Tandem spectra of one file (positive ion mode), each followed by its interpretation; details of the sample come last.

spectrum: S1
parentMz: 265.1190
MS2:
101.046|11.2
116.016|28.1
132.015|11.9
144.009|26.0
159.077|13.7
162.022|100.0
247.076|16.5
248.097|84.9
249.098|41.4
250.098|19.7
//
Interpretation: Tentative composition C10H21N2O4S+. This scan alone may not settle the call. Elutes at 0.8 min.
Peak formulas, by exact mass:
  248.097: C10H18NO4S+
  162.022: C5H8NO3S+
  159.077: C6H11N2O3+
  116.016: C4H6NOS+

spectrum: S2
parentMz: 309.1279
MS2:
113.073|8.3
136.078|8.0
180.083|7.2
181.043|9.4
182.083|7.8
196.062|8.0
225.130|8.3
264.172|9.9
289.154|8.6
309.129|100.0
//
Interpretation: Tentative composition C14H22NaO6+. This ion alone may not settle the call. Elutes at 0.8 min.

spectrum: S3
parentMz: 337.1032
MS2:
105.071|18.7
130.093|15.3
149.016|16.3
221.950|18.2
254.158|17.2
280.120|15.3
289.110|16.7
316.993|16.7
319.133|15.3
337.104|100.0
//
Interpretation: Tentative composition C18H18NaO5+. This ion alone may not settle the call. Much of the strong signal is not assigned to this ion. Elutes at 0.9 min.

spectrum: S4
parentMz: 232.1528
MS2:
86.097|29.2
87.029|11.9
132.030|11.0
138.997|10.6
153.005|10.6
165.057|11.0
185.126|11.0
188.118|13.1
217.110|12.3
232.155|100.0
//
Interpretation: Tentative composition C11H22NO4+. This scan alone may not settle the call. Elutes at 0.9 min.

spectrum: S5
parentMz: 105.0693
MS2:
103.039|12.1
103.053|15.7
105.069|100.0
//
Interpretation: Tentative composition C8H9+. Elutes at 0.9 min.

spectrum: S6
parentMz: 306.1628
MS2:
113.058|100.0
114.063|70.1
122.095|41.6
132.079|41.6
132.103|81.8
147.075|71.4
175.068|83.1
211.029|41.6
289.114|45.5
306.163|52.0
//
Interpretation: Tentative composition C12H24N3O6+. This scan alone may not settle the call. Elutes at 0.9 min.
Peak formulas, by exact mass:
  306.163: precursor
  147.075: C5H11N2O3+
  132.103: C6H14NO2+
  122.095: C8H12N+
Chance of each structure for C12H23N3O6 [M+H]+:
  11% Leu-Ser-Ser, CC(C)CC(N)C(=O)NC(CO)C(=O)NC(CO)C(=O)O
  9% Ser-Ser-Ile, CCC(C)C(NC(=O)C(CO)NC(=O)C(N)CO)C(=O)O
  9% Ser-Ser-Leu, CC(C)CC(NC(=O)C(CO)NC(=O)C(N)CO)C(=O)O
  71% none of these

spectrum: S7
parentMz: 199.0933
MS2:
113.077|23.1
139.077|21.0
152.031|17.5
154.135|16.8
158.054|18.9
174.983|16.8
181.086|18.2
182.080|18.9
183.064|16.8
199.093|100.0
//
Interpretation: Tentative composition C8H16NaO4+. This ion alone may not settle the call. Elutes at 1.0 min.

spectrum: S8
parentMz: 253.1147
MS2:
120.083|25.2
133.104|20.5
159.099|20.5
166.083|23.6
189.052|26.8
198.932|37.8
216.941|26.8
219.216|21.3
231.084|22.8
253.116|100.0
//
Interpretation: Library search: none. No formula scored well. Elutes at 1.0 min.

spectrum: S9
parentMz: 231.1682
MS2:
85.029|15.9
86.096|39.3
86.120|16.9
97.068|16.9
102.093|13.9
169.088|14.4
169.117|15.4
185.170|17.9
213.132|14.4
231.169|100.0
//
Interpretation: Tentative composition C11H23N2O3+. This scan alone may not settle the call. Elutes at 1.1 min.

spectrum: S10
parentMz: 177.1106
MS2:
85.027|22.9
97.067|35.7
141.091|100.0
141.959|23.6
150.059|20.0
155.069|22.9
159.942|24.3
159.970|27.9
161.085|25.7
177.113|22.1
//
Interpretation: The ion is C8H17O4+. This scan alone may not settle the call. Elutes at 1.1 min.

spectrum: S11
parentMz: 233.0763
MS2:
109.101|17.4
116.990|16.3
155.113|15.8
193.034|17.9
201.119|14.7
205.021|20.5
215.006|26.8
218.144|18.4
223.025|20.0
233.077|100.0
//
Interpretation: Tentative composition C11H14NaO4+. This scan alone may not settle the call. Much of the strong signal is not assigned to this ion. Elutes at 1.2 min.

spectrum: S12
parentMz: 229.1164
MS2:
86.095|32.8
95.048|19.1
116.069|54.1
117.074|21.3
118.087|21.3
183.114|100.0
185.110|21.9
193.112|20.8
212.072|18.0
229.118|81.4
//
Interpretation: Likely formula C10H16N2O4 ([M+H]+, ion C10H17N2O4+). Class: Carboxylic acids and derivatives. This scan alone may not settle the call. Elutes at 1.2 min.
Peak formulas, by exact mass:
  229.118: precursor
  183.114: C9H15N2O2+
  118.087: C5H12NO2+
  116.069: C5H10NO2+
  95.048: C6H7O+
  86.095: C5H12N+
Chance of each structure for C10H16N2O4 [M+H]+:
  28% Pyroglutamylvaline, CC(C)C(NC(=O)C1CCC(=O)N1)C(=O)O
  10% 3-(3,6-dioxo-5-propan-2-ylpiperazin-2-yl)propanoic acid, CC(C)C1NC(=O)C(CCC(=O)O)NC1=O
  62% none of these

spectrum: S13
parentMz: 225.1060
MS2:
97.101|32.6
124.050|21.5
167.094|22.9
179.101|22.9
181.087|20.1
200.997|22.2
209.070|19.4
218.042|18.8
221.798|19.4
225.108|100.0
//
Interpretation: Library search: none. No formula scored well. Neutral losses: CH2O2 to 179.101. Small ions: 97.101 C7H13+. Elutes at 1.3 min.

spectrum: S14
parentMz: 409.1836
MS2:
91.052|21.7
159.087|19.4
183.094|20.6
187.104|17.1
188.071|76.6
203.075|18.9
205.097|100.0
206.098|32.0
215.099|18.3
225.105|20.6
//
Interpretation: Tentative composition C22H25N4O4+. This scan alone may not settle the call. Elutes at 1.3 min.
Peak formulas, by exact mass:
  225.105: C14H13N2O+
  205.097: C11H13N2O2+
  203.075: C6H11N4O4+
  188.071: C11H10NO2+
  159.087: C5H11N4O2+
  91.052: C7H7+

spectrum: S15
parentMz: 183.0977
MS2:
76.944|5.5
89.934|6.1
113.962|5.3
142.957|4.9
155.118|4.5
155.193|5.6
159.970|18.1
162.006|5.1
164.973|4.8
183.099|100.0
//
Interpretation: Reads as inorganic or metal-containing ion. This scan alone may not settle the call. Elutes at 1.3 min.

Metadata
Organism: Homo sapiens
Mass spectrometer: maXis
Time: Week 4
Clinical group: healthy
Material: skin swab, armpit
Method: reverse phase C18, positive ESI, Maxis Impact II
Data set: Lululemon clothes study
MassIVE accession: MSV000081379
